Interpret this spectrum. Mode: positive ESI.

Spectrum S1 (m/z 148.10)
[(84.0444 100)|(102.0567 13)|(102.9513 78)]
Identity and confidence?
Likely inorganic or metal-containing ion. A better scan would help confirm this. Confidence 0.77. Eluted at 2.0 min.

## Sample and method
Species: Mus musculus
Acquired on: ABI Sciex 5600 TripleTOF
Material: serum
Genotype: Ahr heterozygous (Ahr+/-)
Treatment: none (chow diet)
Sample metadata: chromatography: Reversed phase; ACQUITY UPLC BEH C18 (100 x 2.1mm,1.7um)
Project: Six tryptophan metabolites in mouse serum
